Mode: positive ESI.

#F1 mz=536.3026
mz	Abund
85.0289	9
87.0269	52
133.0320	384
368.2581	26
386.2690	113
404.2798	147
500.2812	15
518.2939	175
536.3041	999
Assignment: Neutral losses: H2O to 518.2939. Ranked ion formulas (unconfirmed): C29H46NO6S+, score 0.78. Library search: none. Elutes at 4.9 min.

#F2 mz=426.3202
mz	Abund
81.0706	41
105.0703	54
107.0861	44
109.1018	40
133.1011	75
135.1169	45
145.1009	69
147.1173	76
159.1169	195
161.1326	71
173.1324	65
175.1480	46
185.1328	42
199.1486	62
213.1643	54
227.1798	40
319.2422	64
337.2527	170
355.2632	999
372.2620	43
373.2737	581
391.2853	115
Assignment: [M+NH4]+ of C24H40O5, probably Muricholic acid, CC(CCC(=O)O)C1CCC2C3C(O)C(O)C4CC(O)CCC4(C)C3CCC12C. Likely class: Steroids and steroid derivatives. Elutes at 4.9 min.
Chance of each structure for C24H40O5 [M+NH4]+: Muricholic acid, CC(CCC(=O)O)C1CCC2C3C(O)C(O)C4CC(O)CCC4(C)C3CCC12C, p=0.72; CC(CCC(=O)O)C1CCC2C3C(O)CC4CC(O)CCC4(C)C3C(O)CC12C, p=0.05; other, p=0.23

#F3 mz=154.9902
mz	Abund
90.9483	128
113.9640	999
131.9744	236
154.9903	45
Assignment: Probably not a sample metabolite as such: iron adduct ion, FeC4H7N2O+. This scan alone may not settle the call. Elutes at 5.0 min.

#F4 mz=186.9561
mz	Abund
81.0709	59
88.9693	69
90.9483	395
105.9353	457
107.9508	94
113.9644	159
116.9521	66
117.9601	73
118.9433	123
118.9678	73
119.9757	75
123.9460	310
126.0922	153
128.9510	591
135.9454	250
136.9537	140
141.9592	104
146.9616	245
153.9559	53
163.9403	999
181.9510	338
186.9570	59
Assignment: Reads as inorganic or metal-containing ion. Elutes at 5.0 min.

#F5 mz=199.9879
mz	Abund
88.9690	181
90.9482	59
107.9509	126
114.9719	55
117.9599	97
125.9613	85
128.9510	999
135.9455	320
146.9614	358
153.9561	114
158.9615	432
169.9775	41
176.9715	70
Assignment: Reads as inorganic or metal-containing ion. Elutes at 5.1 min.

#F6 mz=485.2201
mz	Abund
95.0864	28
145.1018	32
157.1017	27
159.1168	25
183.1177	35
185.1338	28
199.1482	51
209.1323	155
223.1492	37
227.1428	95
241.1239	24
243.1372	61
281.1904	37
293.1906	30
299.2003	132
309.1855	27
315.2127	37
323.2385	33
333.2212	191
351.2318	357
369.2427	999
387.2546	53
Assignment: Fragments: 299.2003 C20H27O2+, 209.1323 C16H17+. Best ion formula, uncertain: C24H37O8S+. Elutes at 5.1 min.

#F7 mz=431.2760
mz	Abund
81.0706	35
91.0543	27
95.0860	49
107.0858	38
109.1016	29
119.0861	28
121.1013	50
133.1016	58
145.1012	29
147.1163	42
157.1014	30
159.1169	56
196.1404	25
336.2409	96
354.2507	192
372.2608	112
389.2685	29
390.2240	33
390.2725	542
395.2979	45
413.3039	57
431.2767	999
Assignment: Main product ions: 159.1169 C12H15+, 133.1016 C10H13+, 121.1013 C9H13+. Likely formula C24H40O5 ([M+Na]+, ion C24H40NaO5+). Elutes at 5.1 min.

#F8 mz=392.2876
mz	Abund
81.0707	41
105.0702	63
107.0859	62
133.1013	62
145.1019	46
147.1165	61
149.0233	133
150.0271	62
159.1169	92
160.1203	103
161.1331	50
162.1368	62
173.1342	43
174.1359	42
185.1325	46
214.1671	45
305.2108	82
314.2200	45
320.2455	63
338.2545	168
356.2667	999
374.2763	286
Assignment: Neutral losses: 2 H2O to 356.2667. The ion is C24H39O4+. What was isolated is the M+1 isotope of that ion. Elutes at 5.2 min.

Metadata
Sample origin: Mus musculus
MS platform: Q Exactive
Time: day 47
Treatment: normal diet (control)
Extract: methanol-water (4:1)
Method: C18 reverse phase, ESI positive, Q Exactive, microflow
Material: feces
Health: healthy
Dataset: 09182020 Mouse diet study microflow
Keywords: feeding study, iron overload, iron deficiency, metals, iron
